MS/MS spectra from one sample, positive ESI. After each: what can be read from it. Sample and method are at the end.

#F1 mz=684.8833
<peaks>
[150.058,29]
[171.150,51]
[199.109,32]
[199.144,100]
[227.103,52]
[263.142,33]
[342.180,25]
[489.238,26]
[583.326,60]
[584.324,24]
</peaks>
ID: Low-mass fragments fit 171.150 C9H19N2O+. Formula: undetermined. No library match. Retention time: 298 s.

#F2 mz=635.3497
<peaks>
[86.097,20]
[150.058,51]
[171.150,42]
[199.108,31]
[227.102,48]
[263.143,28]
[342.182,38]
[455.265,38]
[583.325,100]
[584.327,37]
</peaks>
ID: Low-mass fragments fit 171.150 C9H19N2O+, 86.097 C5H12N+. Formula: undetermined. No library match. Retention time: 288 s.

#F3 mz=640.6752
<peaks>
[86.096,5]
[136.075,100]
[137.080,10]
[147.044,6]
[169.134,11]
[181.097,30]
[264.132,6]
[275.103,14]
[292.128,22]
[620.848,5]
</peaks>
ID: Low-mass fragments fit 169.134 C9H17N2O+, 86.096 C5H12N+. Formula: undetermined. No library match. Retention time: 296 s.

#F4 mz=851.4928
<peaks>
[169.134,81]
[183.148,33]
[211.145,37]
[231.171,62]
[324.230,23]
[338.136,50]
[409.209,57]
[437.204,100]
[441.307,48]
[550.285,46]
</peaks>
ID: Low-mass fragments fit 169.134 C9H17N2O+. Formula: undetermined. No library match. Retention time: 310 s.

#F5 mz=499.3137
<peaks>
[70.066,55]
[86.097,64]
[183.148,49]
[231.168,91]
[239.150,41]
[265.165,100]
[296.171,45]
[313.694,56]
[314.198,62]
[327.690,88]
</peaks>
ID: Low-mass fragments fit 70.066 C4H8N+. Formula: undetermined. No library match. Retention time: 274 s.

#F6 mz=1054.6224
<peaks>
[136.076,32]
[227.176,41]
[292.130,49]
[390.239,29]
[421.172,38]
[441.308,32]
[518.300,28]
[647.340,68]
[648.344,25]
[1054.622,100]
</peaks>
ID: Low-mass fragments fit 136.076 C8H10NO+. Formula: undetermined. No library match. Retention time: 305 s.

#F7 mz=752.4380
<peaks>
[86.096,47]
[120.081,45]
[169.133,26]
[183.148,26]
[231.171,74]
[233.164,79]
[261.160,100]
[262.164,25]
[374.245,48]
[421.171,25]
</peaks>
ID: Low-mass fragments fit 120.081 C8H10N+, 86.096 C5H12N+. Formula: undetermined. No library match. Retention time: 316 s.

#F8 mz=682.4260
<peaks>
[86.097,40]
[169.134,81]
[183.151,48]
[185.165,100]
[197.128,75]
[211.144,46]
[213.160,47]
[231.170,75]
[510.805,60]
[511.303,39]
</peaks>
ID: Low-mass fragments fit 169.134 C9H17N2O+, 86.097 C5H12N+. Formula: undetermined. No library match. Retention time: 289 s.

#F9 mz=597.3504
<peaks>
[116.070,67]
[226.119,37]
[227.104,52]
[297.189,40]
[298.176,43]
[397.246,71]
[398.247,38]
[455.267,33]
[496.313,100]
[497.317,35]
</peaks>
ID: Low-mass fragments fit 116.070 C5H10NO2+. Formula: undetermined. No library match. Retention time: 284 s.

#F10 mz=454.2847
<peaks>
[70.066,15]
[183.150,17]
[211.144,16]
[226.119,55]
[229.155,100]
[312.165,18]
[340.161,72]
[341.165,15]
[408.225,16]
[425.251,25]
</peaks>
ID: Formula: undetermined. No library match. Retention time: 274 s.

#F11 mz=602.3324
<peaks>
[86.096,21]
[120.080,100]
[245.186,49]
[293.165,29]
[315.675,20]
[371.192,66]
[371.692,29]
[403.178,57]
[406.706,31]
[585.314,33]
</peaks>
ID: Low-mass fragments fit 120.080 C8H10N+, 86.096 C5H12N+. Formula: undetermined. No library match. Retention time: 282 s.

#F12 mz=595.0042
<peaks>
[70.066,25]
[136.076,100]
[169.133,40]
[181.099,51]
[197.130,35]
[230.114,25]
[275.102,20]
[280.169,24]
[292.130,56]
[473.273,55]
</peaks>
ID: Low-mass fragments fit 136.076 C8H10NO+. Formula: undetermined. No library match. Retention time: 289 s.

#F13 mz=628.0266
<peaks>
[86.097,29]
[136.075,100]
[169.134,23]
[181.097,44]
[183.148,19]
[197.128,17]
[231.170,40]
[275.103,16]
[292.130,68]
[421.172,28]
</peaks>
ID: Low-mass fragments fit 169.134 C9H17N2O+, 86.097 C5H12N+. Formula: undetermined. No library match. Retention time: 295 s.

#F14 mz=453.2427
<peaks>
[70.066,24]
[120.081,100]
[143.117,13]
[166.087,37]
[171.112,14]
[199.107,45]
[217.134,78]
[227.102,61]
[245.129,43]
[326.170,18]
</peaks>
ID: Low-mass fragments fit 166.087 C9H12NO2+, 120.081 C8H10N+. Formula: undetermined. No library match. Retention time: 279 s.

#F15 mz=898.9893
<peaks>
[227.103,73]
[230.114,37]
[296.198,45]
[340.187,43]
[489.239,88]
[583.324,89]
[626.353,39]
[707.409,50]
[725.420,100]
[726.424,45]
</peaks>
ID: Formula: undetermined. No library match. Retention time: 302 s.

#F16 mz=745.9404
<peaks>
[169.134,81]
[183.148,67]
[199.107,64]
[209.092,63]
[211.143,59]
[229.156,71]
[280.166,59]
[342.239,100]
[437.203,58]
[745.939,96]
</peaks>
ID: Low-mass fragments fit 169.134 C9H17N2O+. Formula: undetermined. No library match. Retention time: 289 s.

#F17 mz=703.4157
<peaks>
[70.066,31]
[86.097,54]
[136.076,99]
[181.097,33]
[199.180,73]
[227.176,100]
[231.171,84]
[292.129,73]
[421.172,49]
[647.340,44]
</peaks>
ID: Low-mass fragments fit 136.076 C8H10NO+, 86.097 C5H12N+, 70.066 C4H8N+. Formula: undetermined. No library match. Retention time: 305 s.

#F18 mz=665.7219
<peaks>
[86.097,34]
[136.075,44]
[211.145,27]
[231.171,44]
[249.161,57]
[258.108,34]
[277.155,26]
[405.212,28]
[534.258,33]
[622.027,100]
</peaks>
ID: Low-mass fragments fit 86.097 C5H12N+. Formula: undetermined. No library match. Retention time: 298 s.

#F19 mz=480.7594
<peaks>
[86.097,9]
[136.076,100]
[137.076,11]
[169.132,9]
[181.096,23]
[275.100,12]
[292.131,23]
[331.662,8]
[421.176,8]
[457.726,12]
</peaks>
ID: Low-mass fragments fit 86.097 C5H12N+. Formula: undetermined. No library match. Retention time: 295 s.

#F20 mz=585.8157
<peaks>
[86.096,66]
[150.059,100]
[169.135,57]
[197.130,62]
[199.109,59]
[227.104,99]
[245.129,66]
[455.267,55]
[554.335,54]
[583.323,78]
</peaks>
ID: Low-mass fragments fit 86.096 C5H12N+. Formula: undetermined. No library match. Retention time: 281 s.

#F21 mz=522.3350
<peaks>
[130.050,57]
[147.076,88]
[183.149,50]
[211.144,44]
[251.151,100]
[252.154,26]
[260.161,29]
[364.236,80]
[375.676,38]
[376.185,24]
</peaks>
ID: Low-mass fragments fit 147.076 C5H11N2O3+, 130.050 C5H8NO3+. Formula: undetermined. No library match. Retention time: 286 s.

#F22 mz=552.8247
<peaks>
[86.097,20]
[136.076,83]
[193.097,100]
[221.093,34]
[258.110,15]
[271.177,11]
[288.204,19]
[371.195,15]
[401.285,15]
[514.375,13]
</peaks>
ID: Low-mass fragments fit 136.076 C8H10NO+, 86.097 C5H12N+. Formula: undetermined. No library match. Retention time: 285 s.

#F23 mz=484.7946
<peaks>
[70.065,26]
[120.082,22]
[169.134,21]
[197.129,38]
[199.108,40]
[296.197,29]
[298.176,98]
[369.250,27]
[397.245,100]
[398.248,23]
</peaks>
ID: Low-mass fragments fit 169.134 C9H17N2O+, 120.082 C8H10N+, 70.065 C4H8N+. Formula: undetermined. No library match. Retention time: 292 s.

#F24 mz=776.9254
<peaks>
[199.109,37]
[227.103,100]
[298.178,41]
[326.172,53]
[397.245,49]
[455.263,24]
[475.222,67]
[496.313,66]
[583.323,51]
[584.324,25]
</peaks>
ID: Formula: undetermined. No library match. Retention time: 297 s.

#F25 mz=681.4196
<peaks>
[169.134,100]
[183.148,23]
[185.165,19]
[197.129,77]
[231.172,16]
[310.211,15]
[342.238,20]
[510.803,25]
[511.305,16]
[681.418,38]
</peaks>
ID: Best ion formula, uncertain: C33H57N6O9+. Retention time: 288 s.

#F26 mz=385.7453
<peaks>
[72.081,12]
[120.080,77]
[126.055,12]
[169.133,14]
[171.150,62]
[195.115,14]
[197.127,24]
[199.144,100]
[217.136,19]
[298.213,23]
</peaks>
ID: Low-mass fragments fit 171.150 C9H19N2O+, 120.080 C8H10N+, 72.081 C4H10N+. Formula: undetermined. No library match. Retention time: 287 s.

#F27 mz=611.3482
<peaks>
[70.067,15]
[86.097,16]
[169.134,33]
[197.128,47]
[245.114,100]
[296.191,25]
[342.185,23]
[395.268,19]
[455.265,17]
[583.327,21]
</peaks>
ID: Low-mass fragments fit 86.097 C5H12N+. Formula: undetermined. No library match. Retention time: 280 s.

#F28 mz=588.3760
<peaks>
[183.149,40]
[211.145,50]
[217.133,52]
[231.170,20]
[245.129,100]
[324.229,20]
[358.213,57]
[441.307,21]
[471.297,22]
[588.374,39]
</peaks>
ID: [M+H]+ of C31H49N5O6; a weak lead is CCC(C)C(NC(=O)C1CCCN1C(=O)C(N)Cc1ccccc1)C(=O)NC(CC(C)C)C(=O)NC(C(=O)O)C(C)C or something close to it. Class: Polypeptides. Retention time: 274 s.
Possible structures for C31H49N5O6 [M+H]+ (probability): 0.15 CCC(C)C(NC(=O)C(NC(=O)C1CCCN1C(=O)C(N)Cc1ccccc1)C(C)CC)C(=O)NC(C(=O)O)C(C)C; 0.04 CCC(C)C(NC(=O)C1CCCN1C(=O)C(N)Cc1ccccc1)C(=O)NC(CC(C)C)C(=O)NC(C(=O)O)C(C)C; 0.81 not listed

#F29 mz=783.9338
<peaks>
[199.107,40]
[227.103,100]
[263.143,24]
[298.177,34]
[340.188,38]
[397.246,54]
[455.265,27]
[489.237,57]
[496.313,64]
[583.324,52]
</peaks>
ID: Formula: undetermined. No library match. Retention time: 303 s.

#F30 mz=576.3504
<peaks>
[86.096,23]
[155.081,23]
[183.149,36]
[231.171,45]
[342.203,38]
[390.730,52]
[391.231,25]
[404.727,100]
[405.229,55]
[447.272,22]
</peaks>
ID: Best ion formula, uncertain: C28H46N7O6+. The call may need more than this one scan. Retention time: 275 s.

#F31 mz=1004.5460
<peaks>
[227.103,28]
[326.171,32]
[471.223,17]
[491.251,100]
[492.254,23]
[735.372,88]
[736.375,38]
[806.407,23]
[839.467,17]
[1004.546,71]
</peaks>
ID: Best ion formula, uncertain: C51H74N9O12+. Retention time: 286 s.

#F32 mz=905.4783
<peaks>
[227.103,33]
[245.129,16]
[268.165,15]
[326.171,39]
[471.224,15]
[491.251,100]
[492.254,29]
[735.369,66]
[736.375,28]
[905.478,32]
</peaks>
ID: Likely CC(NC(=O)C(N)C(C)C)C(=O)N1CCCC1C(=O)NC(Cc1ccccc1)C(=O)N1CCCC1C(=O)NC(CCC(=O)O)C(=O)NC(C(=O)NC(Cc1ccccc1)C(=O)O)C(C)C or a close isomer (C46H64N8O11, [M+H]+). Class: Carboxylic acids and derivatives. Retention time: 279 s.
Possible structures for C46H64N8O11 [M+H]+ (probability): 0.78 CC(NC(=O)C(N)C(C)C)C(=O)N1CCCC1C(=O)NC(Cc1ccccc1)C(=O)N1CCCC1C(=O)NC(CCC(=O)O)C(=O)NC(C(=O)NC(Cc1ccccc1)C(=O)O)C(C)C; 0.22 not listed

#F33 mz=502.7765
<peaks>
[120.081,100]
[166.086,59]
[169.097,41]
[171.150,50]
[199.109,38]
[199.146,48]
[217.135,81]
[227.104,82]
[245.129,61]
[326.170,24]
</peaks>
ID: Low-mass fragments fit 171.150 C9H19N2O+, 120.081 C8H10N+. Formula: undetermined. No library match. Retention time: 285 s.

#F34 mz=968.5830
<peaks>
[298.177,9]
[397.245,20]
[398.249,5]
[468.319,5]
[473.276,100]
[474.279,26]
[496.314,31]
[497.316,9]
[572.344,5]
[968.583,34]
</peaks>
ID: [M+H]+ of C49H77N9O11; a weak lead is CC(C)CC(NC(=O)C(Cc1ccccc1)NC(=O)C1CCCN1C(=O)C1CCCN1C(=O)C(NC(=O)C(NC(=O)C(NC(=O)C1CCCN1C(=O)C(N)C(C)O)C(C)C)C(C)C)C(C)C)C(=O)O or something close to it. Class: Polypeptides. Retention time: 292 s.
Possible structures for C49H77N9O11 [M+H]+ (probability): 0.38 CC(C)CC(NC(=O)C(Cc1ccccc1)NC(=O)C1CCCN1C(=O)C1CCCN1C(=O)C(NC(=O)C(NC(=O)C(NC(=O)C1CCCN1C(=O)C(N)C(C)O)C(C)C)C(C)C)C(C)C)C(=O)O; 0.62 not listed

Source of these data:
MS platform: maXis
Study design: Untargeted metabolomics of a wide range of commercial cheeses from the Global FoodOmics project, extracted with ethanol. The design compares cheese types and styles, with blanks and standards as controls.
Run type: blank
Method: C18 RP-UHPLC, positive, maXis Impact
Project: GFOP - Food - Plate7 cheese
Keywords: Global FoodOmics Food cheese untargeted
Accession: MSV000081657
